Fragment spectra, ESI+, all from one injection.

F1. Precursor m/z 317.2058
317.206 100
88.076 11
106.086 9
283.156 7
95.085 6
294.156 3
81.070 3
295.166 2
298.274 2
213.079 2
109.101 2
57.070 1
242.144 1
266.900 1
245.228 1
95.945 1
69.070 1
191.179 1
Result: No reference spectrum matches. No confident formula. Fragments with one fitting formula: 109.101 C8H13+, 106.086 C4H12NO2+, 95.085 C7H11+, 88.076 C4H10NO+, 81.070 C6H9+, 69.070 C5H9+, 57.070 C4H9+. Retention 6.2 min.

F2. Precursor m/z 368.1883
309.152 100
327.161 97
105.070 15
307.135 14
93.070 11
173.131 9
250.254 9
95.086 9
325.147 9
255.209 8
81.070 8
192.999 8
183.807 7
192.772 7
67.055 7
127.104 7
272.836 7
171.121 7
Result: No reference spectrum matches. Ranked ion formulas (unconfirmed): C19H30NO4S+, score 0.51. If right, neutral C19H29NO4S, [M+H]+. If C19H30NO4S+: peaks explained: 327.161 C17H27O4S+, 325.147 C17H25O4S+, 309.152 C17H25O3S+, 307.135 C17H23O3S+, 171.121 C10H19S+, 105.070 C8H9+, 95.086 C7H11+, 93.070 C7H9+, 81.070 C6H9+, 67.055 C5H7+. Retention 6.2 min.

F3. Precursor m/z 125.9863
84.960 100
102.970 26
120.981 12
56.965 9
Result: Reads as calcium adduct ion (CaC3H4NO2+). Confidence 0.65. Retention 6.2 min.

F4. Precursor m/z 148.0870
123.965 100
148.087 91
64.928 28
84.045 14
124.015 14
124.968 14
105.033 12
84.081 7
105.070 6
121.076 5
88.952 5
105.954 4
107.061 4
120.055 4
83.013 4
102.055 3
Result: Ion formula probably C8H10N3+. A better scan would help confirm this. Some main peaks are unassigned, so the spectrum may be mixed. Retention 6.2 min.

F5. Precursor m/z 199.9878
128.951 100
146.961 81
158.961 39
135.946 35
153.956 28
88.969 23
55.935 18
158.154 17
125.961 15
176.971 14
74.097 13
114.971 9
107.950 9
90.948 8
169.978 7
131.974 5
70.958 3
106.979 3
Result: Reads as inorganic or metal-containing ion. Confidence 0.80. Retention 6.2 min.

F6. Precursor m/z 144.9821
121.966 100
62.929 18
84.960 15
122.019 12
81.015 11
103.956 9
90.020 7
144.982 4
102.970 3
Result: Reads as inorganic or metal-containing ion. Confidence 0.80. Retention 6.3 min.

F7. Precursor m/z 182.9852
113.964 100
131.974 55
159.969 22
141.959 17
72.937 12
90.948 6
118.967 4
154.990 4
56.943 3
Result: Reads as inorganic or metal-containing ion. Confidence 0.80. Retention 6.3 min.

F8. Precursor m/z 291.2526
89.060 100
85.101 31 C6H13+
71.086 28 C5H11+
151.097 25 C6H15O4+ (C10H20 lost)
57.070 24 C4H9+
133.086 20
166.086 6
227.096 5
107.070 5 C4H11O3+ (C12H24O lost)
Result: [M+H]+ of C16H34O4; probably 2-[2-(2-decoxyethoxy)ethoxy]ethanol, CCCCCCCCCCOCCOCCOCCO or a near isomer. Likely class: Organooxygen compounds. Confidence 0.72. Retention 6.3 min.
Ranked candidates for C16H34O4 [M+H]+: 2-[2-(2-decoxyethoxy)ethoxy]ethanol, CCCCCCCCCCOCCOCCOCCO, p=0.72; not listed, p=0.28

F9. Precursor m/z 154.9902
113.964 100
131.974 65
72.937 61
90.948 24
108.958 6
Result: Reads as inorganic or metal-containing ion. Confidence 0.80. Retention 6.3 min.

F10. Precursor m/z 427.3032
427.303 100 precursor
115.037 35 C3H8NaO3+
149.096 8 C10H13O+
95.086 5 C7H11+
119.086 4 C9H11+
335.256 4
107.086 4 C8H11+
109.101 4 C8H13+
133.101 4 C10H13+
205.159 3 C14H21O+
161.133 3 C12H17+
201.164 3 C15H21+
121.101 3 C9H13+
159.118 2 C12H15+
193.159 2 C13H21O+
175.148 2 C13H19+
149.133 2 C11H17+
81.070 2 C6H9+
Result: Composition C22H44NaO6+; not identified further. A better scan would help confirm this. Confidence 0.92. Retention 6.3 min.

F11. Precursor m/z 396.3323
89.060 100 C4H9O2+
133.086 50 C6H13O3+
379.307 27 C20H43O6+ (NH3 lost)
85.101 24 C6H13+
71.086 23 C5H11+
57.070 16 C4H9+
177.112 11 C8H17O4+
239.150 11 C10H23O6+ (C10H23N lost)
229.216 5
Result: [M+NH4]+ of C20H42O6; a weak lead is 2-[2-[2-[2-(2-decoxyethoxy)ethoxy]ethoxy]ethoxy]ethanol, CCCCCCCCCCOCCOCCOCCOCCOCCO or something close to it. Likely class: Organooxygen compounds. Confidence 0.53. Retention 6.3 min.
Ranked candidates for C20H42O6 [M+NH4]+: 2-[2-[2-[2-(2-decoxyethoxy)ethoxy]ethoxy]ethoxy]ethanol, CCCCCCCCCCOCCOCCOCCOCCOCCO, p=0.53; CCCCC(C)CCCCOCCOCCOCCOCCOCCO, p=0.06; CCCCCCC(C)CCOCCOCCOCCOCCOCCO, p=0.05; CC(C)CCCCCCCOCCOCCOCCOCCOCCO, p=0.04; CCCCCC(C)CCCOCCOCCOCCOCCOCCO, p=0.04; not listed, p=0.28

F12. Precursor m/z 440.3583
89.060 100 C4H9O2+
133.086 47 C6H13O3+
85.101 24 C6H13+
71.086 22 C5H11+
57.070 21 C4H9+
423.330 15 C22H47O7+ (NH3 lost)
177.113 14 C8H17O4+
283.175 9 C12H27O7+ (C10H23N lost)
229.216 9 C14H29O2+
149.096 9 C10H13O+
109.101 8 C8H13+
95.086 8 C7H11+
173.133 8 C13H17+
177.164 7 C13H21+
121.101 7 C9H13+
161.133 6 C12H17+
201.163 6 C15H21+
187.148 4 C14H19+
Result: [M+NH4]+ of C22H46O7; a weak lead is CCCCCCCCCCOCCOCCOCCOCCOCCOCCO or something close to it. Likely class: Organooxygen compounds. Confidence 0.61. Retention 6.3 min.
Ranked candidates for C22H46O7 [M+NH4]+: CCCCCCCCCCOCCOCCOCCOCCOCCOCCO, p=0.61; CC(C)CCCCCCCOCCOCCOCCOCCOCCOCCO, p=0.06; not listed, p=0.33

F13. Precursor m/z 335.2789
89.060 100
133.086 29
85.101 22 C6H13+
71.086 22 C5H11+
57.070 21 C4H9+
195.123 14 C8H19O5+ (C10H20 lost)
177.114 6
107.070 6 C4H11O3+
81.070 5 C6H9+
302.786 4
197.205 4
109.102 4
170.119 4
164.168 3
Result: [M+H]+ of C18H38O5; a weak lead is 2-[2-[2-(2-decoxyethoxy)ethoxy]ethoxy]ethanol, CCCCCCCCCCOCCOCCOCCOCCO or something close to it. Likely class: Organooxygen compounds. Confidence 0.69. Retention 6.3 min.
Ranked candidates for C18H38O5 [M+H]+: 2-[2-[2-(2-decoxyethoxy)ethoxy]ethoxy]ethanol, CCCCCCCCCCOCCOCCOCCOCCO, p=0.69; not listed, p=0.31

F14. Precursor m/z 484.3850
89.060 100 C4H9O2+
133.086 52 C6H13O3+
71.086 28 C5H11+
85.101 27 C6H13+
57.070 26 C4H9+
177.112 12 C8H17O4+
467.359 6 C24H51O8+ (NH3 lost)
327.203 5 C14H31O8+ (C10H23N lost)
229.216 5 C14H29O2+
83.086 4 C6H11+
107.070 4
149.096 3
141.163 3
157.122 3
365.664 3
Result: [M+NH4]+ of C24H50O8; a weak lead is CCCCCCCCCCOCCOCCOCCOCCOCCOCCOCCO or something close to it. Likely class: Organooxygen compounds. Confidence 0.67. Retention 6.3 min.
Ranked candidates for C24H50O8 [M+NH4]+: CCCCCCCCCCOCCOCCOCCOCCOCCOCCOCCO, p=0.67; not listed, p=0.33

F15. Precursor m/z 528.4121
89.060 100 C4H9O2+
133.086 55 C6H13O3+
85.101 31 C6H13+
57.070 22 C4H9+
177.112 13 C8H17O4+
71.086 13 C5H11+
117.092 8 C6H13O2+
73.065 7 C4H9O+
98.062 6
72.989 5
84.882 5
60.028 5
Result: [M+NH4]+ of C26H54O9; probably CCCCCCCCCCOCCOCCOCCOCCOCCOCCOCCOCCO or a near isomer. Likely class: Organooxygen compounds. Confidence 0.70. Retention 6.3 min.
Ranked candidates for C26H54O9 [M+NH4]+: CCCCCCCCCCOCCOCCOCCOCCOCCOCCOCCOCCO, p=0.70; not listed, p=0.30
